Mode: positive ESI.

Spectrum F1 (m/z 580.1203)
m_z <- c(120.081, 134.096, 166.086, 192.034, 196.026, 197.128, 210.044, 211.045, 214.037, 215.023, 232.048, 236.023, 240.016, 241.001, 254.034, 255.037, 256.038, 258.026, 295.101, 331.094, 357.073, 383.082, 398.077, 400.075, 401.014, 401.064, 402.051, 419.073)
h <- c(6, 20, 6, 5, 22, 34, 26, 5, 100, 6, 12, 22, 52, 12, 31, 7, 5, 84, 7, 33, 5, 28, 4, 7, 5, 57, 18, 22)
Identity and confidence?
By mass alone: 134.096 C9H12N+, 120.081 C8H10N+. Formula: undetermined. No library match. Eluted at 79 s.

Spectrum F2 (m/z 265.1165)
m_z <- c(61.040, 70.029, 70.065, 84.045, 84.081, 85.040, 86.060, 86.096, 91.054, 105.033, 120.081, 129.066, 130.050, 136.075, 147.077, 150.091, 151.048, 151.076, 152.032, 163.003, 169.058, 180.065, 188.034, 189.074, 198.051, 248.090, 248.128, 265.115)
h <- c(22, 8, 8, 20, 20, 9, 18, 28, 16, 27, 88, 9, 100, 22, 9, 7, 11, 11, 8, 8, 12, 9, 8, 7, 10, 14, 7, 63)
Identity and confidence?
Losses from the precursor: NH3 to 248.090, C5H7NO3 to 136.075. By mass alone: 151.076 C9H11O2+, 150.091 C9H12NO+, 136.075 C8H10NO+, 130.050 C5H8NO3+, 129.066 C5H9N2O2+, 120.081 C8H10N+, 91.054 C7H7+, 86.096 C5H12N+, 86.060 C4H8NO+, 85.040 C3H5N2O+, 84.081 C5H10N+, 84.045 C4H6NO+, 70.065 C4H8N+, 70.029 C3H4NO+. Possible markers: 136.075 (tyrosine immonium), 120.081 (phenylalanine immonium), 91.054 (benzyl or tropylium). Formula: undetermined. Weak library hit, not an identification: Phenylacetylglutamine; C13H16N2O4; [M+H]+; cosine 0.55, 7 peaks. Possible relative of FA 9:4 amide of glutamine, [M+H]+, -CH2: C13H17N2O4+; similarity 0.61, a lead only. Eluted at 81 s.

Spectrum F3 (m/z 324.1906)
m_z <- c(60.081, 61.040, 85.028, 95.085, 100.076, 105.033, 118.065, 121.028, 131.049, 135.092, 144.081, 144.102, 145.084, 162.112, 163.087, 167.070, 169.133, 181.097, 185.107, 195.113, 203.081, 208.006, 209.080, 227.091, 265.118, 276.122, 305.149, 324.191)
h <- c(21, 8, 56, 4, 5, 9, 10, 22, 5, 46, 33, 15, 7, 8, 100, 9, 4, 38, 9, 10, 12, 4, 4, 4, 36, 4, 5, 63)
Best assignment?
Tentative composition C16H26N3O4+. Eluted at 83 s.
Peaks: 60.081 C3H10N+; 85.028 C4H5O2+; 100.076 C5H10NO+; 105.033 C7H5O+; 118.065 C8H8N+; 121.028 C7H5O2+; 131.049 C9H7O+ (loss of C7H19N3O3); 135.092 C8H11N2+ (loss of C8H15NO4); 144.081 C10H10N+ (loss of C6H16N2O4); 144.102 C7H14NO2+ (loss of C9H12N2O2); 162.112 C7H16NO3+ (loss of C9H10N2O); 163.087 C9H11N2O+ (loss of C7H15NO3); 167.070 C9H11O3+ (loss of C7H15N3O); 181.097 C9H13N2O2+ (loss of C7H13NO2); 195.113 C10H15N2O2+ (loss of C6H11NO2); 209.080 C11H13O4+ (loss of C5H13N3); 265.118 C13H17N2O4+ (loss of C3H9N); 324.191 C16H26N3O4+ precursor

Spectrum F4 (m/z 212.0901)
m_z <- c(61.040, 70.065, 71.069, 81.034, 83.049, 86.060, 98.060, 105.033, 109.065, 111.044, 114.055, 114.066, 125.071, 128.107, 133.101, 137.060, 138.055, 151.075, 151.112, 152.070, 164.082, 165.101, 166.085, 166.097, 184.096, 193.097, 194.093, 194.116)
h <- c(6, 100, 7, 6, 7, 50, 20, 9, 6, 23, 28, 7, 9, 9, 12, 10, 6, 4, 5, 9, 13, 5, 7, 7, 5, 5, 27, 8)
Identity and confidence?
Tentative composition C8H15NNaO4+. The call may need more than this one scan. Eluted at 81 s.
Peaks: 70.065 C4H8N+ (loss of C4H7NaO4); 81.034 C5H5O+ (loss of C3H10NNaO3); 83.049 C5H7O+ (loss of C3H8NNaO3); 86.060 C4H8NO+ (loss of C4H7NaO3); 98.060 C5H8NO+ (loss of C3H7NaO3); 105.033 C7H5O+ (loss of CH10NNaO3); 109.065 C7H9O+ (loss of CH6NNaO3); 111.044 C6H7O2+ (loss of C2H8NNaO2); 114.055 C5H8NO2+ (loss of C3H7NaO2); 128.107 C7H14NO+ (loss of CHNaO3); 137.060 C8H9O2+ (loss of H6NNaO2); 138.055 C7H8NO2+ (loss of CH7NaO2); 152.070 C8H10NO2+ (loss of H5NaO2)

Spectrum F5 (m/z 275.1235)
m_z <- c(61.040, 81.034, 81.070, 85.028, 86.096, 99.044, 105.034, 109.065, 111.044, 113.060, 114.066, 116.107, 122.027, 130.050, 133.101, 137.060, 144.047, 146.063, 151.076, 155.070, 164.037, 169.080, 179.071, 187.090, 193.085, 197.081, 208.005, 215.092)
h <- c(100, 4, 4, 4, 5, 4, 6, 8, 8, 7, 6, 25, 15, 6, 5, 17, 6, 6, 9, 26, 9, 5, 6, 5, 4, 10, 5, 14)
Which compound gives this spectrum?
Tentative composition C11H19N2O6+. Eluted at 82 s.
Peaks: 81.034 C5H5O+ (loss of C6H14N2O5); 81.070 C6H9+ (loss of C5H10N2O6); 85.028 C4H5O2+ (loss of C7H14N2O4); 86.096 C5H12N+ (loss of C6H7NO6); 99.044 C5H7O2+ (loss of C6H12N2O4); 105.034 C7H5O+ (loss of C4H14N2O5); 109.065 C7H9O+ (loss of C4H10N2O5); 111.044 C6H7O2+ (loss of C5H12N2O4); 113.060 C6H9O2+ (loss of C5H10N2O4); 116.107 C6H14NO+ (loss of C5H5NO5); 130.050 C5H8NO3+ (loss of C6H11NO3); 133.101 C10H13+ (loss of CH6N2O6); 137.060 C8H9O2+ (loss of C3H10N2O4); 151.076 C9H11O2+ (loss of C2H8N2O4); 155.070 C8H11O3+ (loss of C3H8N2O3); 179.071 C10H11O3+ (loss of CH8N2O3); 197.081 C10H13O4+ (loss of CH6N2O2); 215.092 C10H15O5+ (loss of CH4N2O)

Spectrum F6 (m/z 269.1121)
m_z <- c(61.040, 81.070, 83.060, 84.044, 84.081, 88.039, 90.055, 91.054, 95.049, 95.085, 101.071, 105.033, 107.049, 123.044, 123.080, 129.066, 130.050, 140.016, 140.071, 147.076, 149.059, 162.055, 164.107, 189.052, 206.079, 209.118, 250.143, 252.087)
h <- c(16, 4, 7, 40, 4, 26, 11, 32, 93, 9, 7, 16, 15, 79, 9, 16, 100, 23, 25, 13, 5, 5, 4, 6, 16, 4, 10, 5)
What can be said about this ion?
C12H17N2O5+; most likely C12H16N2O5 as [M+H]+. No structure assigned. Eluted at 82 s.
Peaks: 81.070 C6H9+ (loss of C6H8N2O5); 83.060 C4H7N2+ (loss of C8H10O5); 84.044 C4H6NO+ (loss of C8H11NO4); 84.081 C5H10N+ (loss of C7H7NO5); 88.039 C3H6NO2+ (loss of C9H11NO3); 90.055 C3H8NO2+ (loss of C9H9NO3); 91.054 C7H7+ (loss of C5H10N2O5); 95.049 C6H7O+ (loss of C6H10N2O4); 95.085 C7H11+ (loss of C5H6N2O5); 101.071 C4H9N2O+ (loss of C8H8O4); 105.033 C7H5O+ (loss of C5H12N2O4); 107.049 C7H7O+ (loss of C5H10N2O4); 123.044 C7H7O2+ (loss of C5H10N2O3); 123.080 C8H11O+ (loss of C4H6N2O4); 129.066 C5H9N2O2+ (loss of C7H8O3); 130.050 C5H8NO3+ (loss of C7H9NO2); 140.071 C7H10NO2+ (loss of C5H7NO3); 147.076 C5H11N2O3+ (loss of C7H6O2); 149.059 C9H9O2+ (loss of C3H8N2O3); 162.055 C9H8NO2+ (loss of C3H9NO3); 252.087 C12H14NO5+ (loss of NH3)

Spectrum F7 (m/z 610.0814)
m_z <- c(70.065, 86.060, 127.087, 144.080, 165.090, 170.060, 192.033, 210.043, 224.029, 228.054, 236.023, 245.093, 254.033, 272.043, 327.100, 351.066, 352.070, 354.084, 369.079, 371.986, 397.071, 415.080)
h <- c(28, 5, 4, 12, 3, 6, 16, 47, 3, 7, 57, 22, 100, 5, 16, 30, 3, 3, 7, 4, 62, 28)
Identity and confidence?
By mass alone: 86.060 C4H8NO+, 70.065 C4H8N+. Possible markers: 70.065 (proline immonium). Formula: undetermined. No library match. Eluted at 86 s.

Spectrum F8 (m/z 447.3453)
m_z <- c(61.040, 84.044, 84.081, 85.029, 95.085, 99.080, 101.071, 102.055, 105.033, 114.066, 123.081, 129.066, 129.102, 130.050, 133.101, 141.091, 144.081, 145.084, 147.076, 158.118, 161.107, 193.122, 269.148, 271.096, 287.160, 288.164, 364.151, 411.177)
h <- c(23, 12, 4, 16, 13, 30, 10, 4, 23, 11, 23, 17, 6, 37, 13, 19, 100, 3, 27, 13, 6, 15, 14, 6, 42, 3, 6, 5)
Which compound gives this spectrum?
Tentative composition C28H47O4+. This scan alone may not settle the call. Much of the strong signal is not assigned to this ion. Eluted at 82 s.

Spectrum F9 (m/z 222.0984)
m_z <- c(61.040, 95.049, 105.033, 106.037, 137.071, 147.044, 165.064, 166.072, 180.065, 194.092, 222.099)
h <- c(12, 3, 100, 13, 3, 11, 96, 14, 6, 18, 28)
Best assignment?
[M+H]+ of C9H11N5O2; best candidate, uncertain: Isosepiapterin, CCC(=O)C1=Nc2c([nH]c(N)nc2=O)NC1. Class: Pteridines and derivatives. Eluted at 79 s.
Candidates, with the chance of each: Isosepiapterin, CCC(=O)C1=Nc2c([nH]c(N)nc2=O)NC1 as [M+H]+ 63%; Dihydrobiopterin, CC(O)C(O)C1=Nc2c([nH]c(N)nc2=O)NC1 as [M+H-H2O]+ 8%; not listed 29%
Peaks: 165.064 C6H7N5O+•; 166.072 C6H8N5O+ (loss of C3H4O); 222.099 C9H12N5O2+ precursor

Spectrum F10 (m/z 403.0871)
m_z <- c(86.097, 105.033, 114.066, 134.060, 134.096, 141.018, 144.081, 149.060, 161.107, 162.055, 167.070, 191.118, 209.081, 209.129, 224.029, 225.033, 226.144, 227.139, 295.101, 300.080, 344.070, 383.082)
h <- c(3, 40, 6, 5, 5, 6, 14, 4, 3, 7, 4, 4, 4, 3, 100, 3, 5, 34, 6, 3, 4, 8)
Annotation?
By mass alone: 144.081 C10H10N+, 141.018 C6H5O4+, 114.066 C4H8N3O+. Formula candidates: C13H21N2NaO9P+, score 0.16. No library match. Eluted at 80 s.

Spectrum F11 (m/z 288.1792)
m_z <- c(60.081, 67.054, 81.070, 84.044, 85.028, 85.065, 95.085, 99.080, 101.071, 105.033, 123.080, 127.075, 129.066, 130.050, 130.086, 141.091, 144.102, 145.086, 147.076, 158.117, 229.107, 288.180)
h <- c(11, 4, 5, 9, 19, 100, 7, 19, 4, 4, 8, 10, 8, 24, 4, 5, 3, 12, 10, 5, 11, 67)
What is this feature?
C14H26NO5+; most likely C14H25NO5 as [M+H]+. No structure assigned. Eluted at 83 s.
Candidates for C14H25NO5 [M+H]+, with the chance of each: C[N+](C)(C)CC(CC(=O)[O-])OC(=O)CC1CCCCO1 (in silico) 9%; not listed 91%
Peaks: 60.081 C3H10N+; 81.070 C6H9+; 84.044 C4H6NO+; 85.028 C4H5O2+; 85.065 C5H9O+; 95.085 C7H11+ (loss of C7H15NO5); 99.080 C6H11O+ (loss of C8H15NO4); 105.033 C7H5O+ (loss of C7H21NO4); 123.080 C8H11O+ (loss of C6H15NO4); 127.075 C7H11O2+ (loss of C7H15NO3); 130.050 C5H8NO3+ (loss of C9H18O2); 141.091 C8H13O2+ (loss of C6H13NO3); 145.086 C7H13O3+ (loss of C7H13NO2); 158.117 C8H16NO2+ (loss of C6H10O3); 229.107 C11H17O5+ (loss of C3H9N); 288.180 C14H26NO5+ precursor

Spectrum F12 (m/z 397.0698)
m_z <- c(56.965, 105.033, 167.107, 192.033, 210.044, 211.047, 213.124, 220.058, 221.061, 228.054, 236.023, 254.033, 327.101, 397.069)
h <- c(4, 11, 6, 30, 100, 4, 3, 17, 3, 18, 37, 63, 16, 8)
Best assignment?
Formula candidates: C16H17N2O8S+, score 0.80. Top candidate: [M+H]+ of C16H16N2O8S. If C16H17N2O8S+: main product ions: 254.033 C7H12NO7S+, 236.023 C7H10NO6S+, 210.044 C6H12NO5S+, 192.033 C6H10NO4S+, 105.033 C7H5O+. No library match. Eluted at 77 s.

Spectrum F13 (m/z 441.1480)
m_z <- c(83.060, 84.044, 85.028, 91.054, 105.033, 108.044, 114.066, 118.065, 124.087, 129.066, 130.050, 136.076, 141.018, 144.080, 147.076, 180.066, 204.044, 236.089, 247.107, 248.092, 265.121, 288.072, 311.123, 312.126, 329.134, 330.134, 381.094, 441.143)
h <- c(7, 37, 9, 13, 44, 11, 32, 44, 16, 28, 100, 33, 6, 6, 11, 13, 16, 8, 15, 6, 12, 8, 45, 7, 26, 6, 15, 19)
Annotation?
C19H25N2O10+; most likely C19H24N2O10 as [M+H]+. No structure assigned. Eluted at 83 s.
Peaks: 83.060 C4H7N2+; 84.044 C4H6NO+; 85.028 C4H5O2+; 91.054 C7H7+; 105.033 C7H5O+; 108.044 C6H6NO+; 118.065 C8H8N+; 129.066 C5H9N2O2+; 130.050 C5H8NO3+; 136.076 C8H10NO+; 141.018 C6H5O4+; 144.080 C10H10N+; 147.076 C5H11N2O3+; 180.066 C9H10NO3+; 247.107 C13H15N2O3+ (loss of C6H10O7); 248.092 C13H14NO4+ (loss of C6H11NO6); 265.121 C18H17O2+ (loss of CH8N2O8); 288.072 C11H14NO8+ (loss of C8H11NO2); 311.123 C14H19N2O6+ (loss of C5H6O4); 329.134 C14H21N2O7+ (loss of C5H4O3); 330.134 C18H20NO5+ (loss of CH5NO5); 381.094 C16H17N2O9+ (loss of C3H8O)

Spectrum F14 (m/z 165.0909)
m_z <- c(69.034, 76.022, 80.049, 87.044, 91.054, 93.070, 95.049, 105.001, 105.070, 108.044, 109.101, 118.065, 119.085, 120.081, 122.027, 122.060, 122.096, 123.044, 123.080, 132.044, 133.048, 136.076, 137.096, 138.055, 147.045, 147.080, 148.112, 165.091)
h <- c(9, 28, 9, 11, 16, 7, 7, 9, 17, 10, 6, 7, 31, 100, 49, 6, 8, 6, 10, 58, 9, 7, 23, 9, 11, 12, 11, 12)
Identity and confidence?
Losses from the precursor: H2O to 147.080, CO to 137.096, CH2O2 to 119.085, C2H4O2 to 105.070. By mass alone: 137.096 C9H13O+, 136.076 C8H10NO+, 123.080 C8H11O+, 123.044 C7H7O2+, 122.060 C7H8NO+, 120.081 C8H10N+, 119.085 C9H11+, 118.065 C8H8N+, 109.101 C8H13+, 108.044 C6H6NO+, 105.070 C8H9+, 95.049 C6H7O+, 93.070 C7H9+, 91.054 C7H7+, 87.044 C4H7O2+, 69.034 C4H5O+. Possible markers: 120.081 (phenylalanine immonium), 91.054 (benzyl or tropylium). Formula: undetermined. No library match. Eluted at 81 s.

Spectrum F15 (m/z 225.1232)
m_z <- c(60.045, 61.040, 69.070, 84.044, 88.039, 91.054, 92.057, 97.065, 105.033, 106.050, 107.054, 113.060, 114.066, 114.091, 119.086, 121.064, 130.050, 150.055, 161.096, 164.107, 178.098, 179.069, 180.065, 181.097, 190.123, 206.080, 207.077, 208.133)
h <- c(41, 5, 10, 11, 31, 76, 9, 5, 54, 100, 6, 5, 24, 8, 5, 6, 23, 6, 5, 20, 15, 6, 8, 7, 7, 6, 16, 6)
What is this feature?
C11H17N2O3+; most likely C11H16N2O3 as [M+H]+. No structure assigned. Eluted at 85 s.
Peaks: 60.045 C2H6NO+ (loss of C9H11NO2); 69.070 C5H9+ (loss of C6H8N2O3); 84.044 C4H6NO+ (loss of C7H11NO2); 88.039 C3H6NO2+ (loss of C8H11NO); 91.054 C7H7+ (loss of C4H10N2O3); 97.065 C6H9O+ (loss of C5H8N2O2); 105.033 C7H5O+ (loss of C4H12N2O2); 106.050 C3H8NO3+ (loss of C8H9N); 113.060 C6H9O2+ (loss of C5H8N2O); 114.091 C6H12NO+ (loss of C5H5NO2); 119.086 C9H11+ (loss of C2H6N2O3); 121.064 C8H9O+ (loss of C3H8N2O2); 130.050 C5H8NO3+ (loss of C6H9N); 150.055 C8H8NO2+ (loss of C3H9NO); 164.107 C10H14NO+ (loss of CH3NO2); 180.065 C9H10NO3+ (loss of C2H7N); 181.097 C9H13N2O2+ (loss of C2H4O)

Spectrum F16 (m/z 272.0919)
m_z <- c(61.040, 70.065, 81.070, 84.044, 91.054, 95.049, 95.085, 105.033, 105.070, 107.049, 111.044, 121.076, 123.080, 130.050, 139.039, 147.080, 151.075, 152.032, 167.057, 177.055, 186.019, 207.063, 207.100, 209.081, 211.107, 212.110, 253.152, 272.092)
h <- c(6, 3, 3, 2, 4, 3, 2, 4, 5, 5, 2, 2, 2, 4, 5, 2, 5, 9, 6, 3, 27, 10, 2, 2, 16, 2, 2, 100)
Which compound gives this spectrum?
C10H19NNaO4S+; most likely C10H19NO4S as [M+Na]+. No structure assigned. Eluted at 80 s.
Candidates for C10H19NO4S [M+Na]+, with the chance of each: N-acetylfelinine*, CC(=O)NC(CSC(C)(C)CCO)C(=O)O 38%; not listed 62%
Peaks: 70.065 C4H8N+; 81.070 C6H9+ (loss of C4H10NNaO4S); 84.044 C4H6NO+ (loss of C6H13NaO3S); 91.054 C7H7+ (loss of C3H12NNaO4S); 95.049 C6H7O+ (loss of C4H12NNaO3S); 95.085 C7H11+ (loss of C3H8NNaO4S); 105.033 C7H5O+ (loss of C3H14NNaO3S); 105.070 C8H9+ (loss of C2H10NNaO4S); 107.049 C7H7O+ (loss of C3H12NNaO3S); 111.044 C6H7O2+ (loss of C4H12NNaO2S); 123.080 C8H11O+ (loss of C2H8NNaO3S); 130.050 C5H8NO3+ (loss of C5H11NaOS); 139.039 C7H7O3+ (loss of C3H12NNaOS); 147.080 C10H11O+ (loss of H8NNaO3S); 151.075 C9H11O2+ (loss of CH8NNaO2S); 152.032 C5H7NNaO3+ (loss of C5H12OS); 186.019 C5H9NNaO3S+ (loss of C5H10O); 207.100 C10H16NaO3+ (loss of H3NOS); 272.092 C10H19NNaO4S+ precursor

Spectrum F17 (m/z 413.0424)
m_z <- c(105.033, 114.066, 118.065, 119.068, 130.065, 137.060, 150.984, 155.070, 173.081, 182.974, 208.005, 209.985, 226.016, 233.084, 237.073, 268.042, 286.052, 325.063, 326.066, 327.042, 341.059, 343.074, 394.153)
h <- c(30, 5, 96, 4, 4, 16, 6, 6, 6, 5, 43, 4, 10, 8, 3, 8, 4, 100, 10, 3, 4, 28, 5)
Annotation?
Reads as iron adduct ion (FeC18H17N2O6+). Eluted at 78 s.

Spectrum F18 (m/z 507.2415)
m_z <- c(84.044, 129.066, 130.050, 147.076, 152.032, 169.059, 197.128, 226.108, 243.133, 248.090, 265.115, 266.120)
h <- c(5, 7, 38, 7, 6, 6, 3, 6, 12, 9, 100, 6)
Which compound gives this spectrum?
Tentative composition C22H36N4NaO8+. This scan alone may not settle the call. Eluted at 87 s.
Peaks: 84.044 C4H6NO+; 129.066 C5H9N2O2+; 130.050 C5H8NO3+; 147.076 C5H11N2O3+; 152.032 C5H7NNaO3+; 169.059 C5H10N2NaO3+; 226.108 C11H16NO4+; 243.133 C11H19N2O4+; 248.090 C11H15NNaO4+; 265.115 C11H18N2NaO4+

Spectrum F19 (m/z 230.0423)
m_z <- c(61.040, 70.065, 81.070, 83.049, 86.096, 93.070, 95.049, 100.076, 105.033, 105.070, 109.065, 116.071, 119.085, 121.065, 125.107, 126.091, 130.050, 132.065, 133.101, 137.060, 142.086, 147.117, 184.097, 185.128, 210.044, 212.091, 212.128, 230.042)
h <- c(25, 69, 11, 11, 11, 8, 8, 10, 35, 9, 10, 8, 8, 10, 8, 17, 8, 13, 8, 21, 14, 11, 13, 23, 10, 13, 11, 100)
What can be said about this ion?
Tentative composition C7H13KNO5+. Eluted at 86 s.
Peaks: 70.065 C4H8N+ (loss of C3H5KO5); 81.070 C6H9+ (loss of CH4KNO5); 83.049 C5H7O+ (loss of C2H6KNO4); 86.096 C5H12N+ (loss of C2HKO5); 93.070 C7H9+ (loss of H4KNO5); 95.049 C6H7O+ (loss of CH6KNO4); 100.076 C5H10NO+ (loss of C2H3KO4); 105.033 C7H5O+ (loss of H8KNO4); 109.065 C7H9O+ (loss of H4KNO4); 116.071 C5H10NO2+ (loss of C2H3KO3); 130.050 C5H8NO3+ (loss of C2H5KO2); 132.065 C5H10NO3+ (loss of C2H3KO2); 230.042 C7H13KNO5+ precursor

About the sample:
Organism: Homo sapiens
MS platform: Q Exactive
Clinical group: type 1 diabetes, overweight
Method: C18 RP-UHPLC, positive mode, Q Exactive
Material: urine
Dataset: IIN - Seed Urine Data
Repository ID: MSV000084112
